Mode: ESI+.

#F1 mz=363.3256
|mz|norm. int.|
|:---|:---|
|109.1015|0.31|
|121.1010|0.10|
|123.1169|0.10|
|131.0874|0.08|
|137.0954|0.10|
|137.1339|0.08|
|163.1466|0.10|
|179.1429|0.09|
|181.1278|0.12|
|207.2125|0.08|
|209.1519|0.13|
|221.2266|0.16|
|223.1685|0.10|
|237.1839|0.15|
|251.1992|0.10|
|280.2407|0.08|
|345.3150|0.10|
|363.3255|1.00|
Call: Best ion formula, uncertain: C24H43O2+. Estimated probability 0.83. RT = 503 s.
Peaks: 109.1015: C8H13+; 121.1010: C9H13+; 123.1169: C9H15+; 137.0954: C9H13O+; 179.1429: C12H19O+ (C12H24O lost); 221.2266: C16H29+ (C8H14O2 lost); 223.1685: C14H23O2+ (C10H20 lost); 237.1839: C15H25O2+ (C9H18 lost); 251.1992: C16H27O2+ (C8H16 lost); 345.3150: C24H41O+ (H2O lost); 363.3255: C24H43O2+ (precursor)
Ranked candidates for C24H42O2 [M+H]+: 0.06 5beta-Cholane-3alpha,24-diol, CC(CCCO)C1CCC2C3CCC4CC(O)CCC4(C)C3CCC12C; 0.04 CC(CCC(O)O)C1CCC2C3CCC4CCCCC4(C)C3CCC12C; 0.03 CCC1C(O)C2C3CCC(C(C)CO)C3(C)CCC2C2(C)CCCCC12; 0.87 none of these

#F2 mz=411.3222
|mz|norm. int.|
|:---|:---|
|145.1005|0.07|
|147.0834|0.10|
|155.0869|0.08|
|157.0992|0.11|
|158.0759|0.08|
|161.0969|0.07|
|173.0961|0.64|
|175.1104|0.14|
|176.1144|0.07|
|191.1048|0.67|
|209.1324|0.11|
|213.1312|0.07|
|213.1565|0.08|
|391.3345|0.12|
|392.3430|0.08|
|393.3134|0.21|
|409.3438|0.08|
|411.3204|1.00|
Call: Fragments with one fitting formula: 145.1005 C11H13+. Formula candidates: C26H44NaO2+ (59% of fragment height). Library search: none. RT = 523 s

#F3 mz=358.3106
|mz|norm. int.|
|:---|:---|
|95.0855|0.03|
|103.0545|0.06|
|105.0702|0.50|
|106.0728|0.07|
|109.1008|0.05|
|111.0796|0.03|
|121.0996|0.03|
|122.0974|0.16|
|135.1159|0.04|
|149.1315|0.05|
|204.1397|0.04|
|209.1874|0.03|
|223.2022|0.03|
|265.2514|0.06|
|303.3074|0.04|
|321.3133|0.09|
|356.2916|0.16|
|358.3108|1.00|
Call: C24H40NO+; most likely C24H39NO as [M+H]+. No structure assigned. Estimated probability 0.85. RT = 524 s.
Peaks: 95.0855: C7H11+; 103.0545: C8H7+; 105.0702: C8H9+; 109.1008: C8H13+; 111.0796: C7H11O+; 122.0974: C8H12N+; 135.1159: C10H15+; 149.1315: C11H17+; 265.2514: C18H33O+ (C6H7N lost); 358.3108: C24H40NO+ (precursor)

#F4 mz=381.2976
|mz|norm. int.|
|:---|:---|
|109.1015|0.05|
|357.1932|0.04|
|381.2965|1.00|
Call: Tentatively the lipid MG 18:0 (C21H42O4, [M+Na]+). This ion alone may not settle the call. Estimated probability 0.64. RT = 540 s.
Peaks: 109.1015: C8H13+; 381.2965: C21H42NaO4+ (precursor)

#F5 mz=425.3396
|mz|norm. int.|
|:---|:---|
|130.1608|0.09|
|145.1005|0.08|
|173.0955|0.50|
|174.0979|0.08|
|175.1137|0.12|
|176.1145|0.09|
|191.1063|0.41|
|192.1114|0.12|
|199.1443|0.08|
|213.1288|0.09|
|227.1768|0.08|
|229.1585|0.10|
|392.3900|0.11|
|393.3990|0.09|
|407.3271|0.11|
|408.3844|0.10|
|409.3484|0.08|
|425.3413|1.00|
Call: Best ion formula, uncertain: C29H45O2+. RT = 560 s

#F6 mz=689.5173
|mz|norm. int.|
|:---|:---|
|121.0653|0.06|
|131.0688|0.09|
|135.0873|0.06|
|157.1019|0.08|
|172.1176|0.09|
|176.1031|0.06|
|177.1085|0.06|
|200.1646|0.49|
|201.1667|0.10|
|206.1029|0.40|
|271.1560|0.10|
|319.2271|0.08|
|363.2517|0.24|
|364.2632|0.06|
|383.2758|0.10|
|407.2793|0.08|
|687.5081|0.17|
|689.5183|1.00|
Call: Fragments with one fitting formula: 157.1019 C12H13+, 121.0653 C8H9O+. No confident formula. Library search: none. RT = 562 s

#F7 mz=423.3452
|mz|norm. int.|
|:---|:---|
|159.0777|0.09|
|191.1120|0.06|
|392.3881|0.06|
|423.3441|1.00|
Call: Ion formula C24H48NaO4+; adduct and structure open. This ion alone may not settle the call. RT = 567 s

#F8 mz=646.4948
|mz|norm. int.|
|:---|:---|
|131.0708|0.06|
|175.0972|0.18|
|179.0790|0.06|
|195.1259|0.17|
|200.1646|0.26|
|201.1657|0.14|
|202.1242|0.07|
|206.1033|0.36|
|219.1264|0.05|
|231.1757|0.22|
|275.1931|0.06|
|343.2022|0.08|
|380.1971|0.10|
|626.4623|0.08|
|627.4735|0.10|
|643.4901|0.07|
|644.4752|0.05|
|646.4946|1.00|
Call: Fragments with one fitting formula: 131.0708 C6H11O3+. No confident formula. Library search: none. RT = 571 s

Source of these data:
Organism or sample type: Cyanobacteria
Mass spectrometer: maXis
Data set: Cyanobacteria Plate 32 33 34
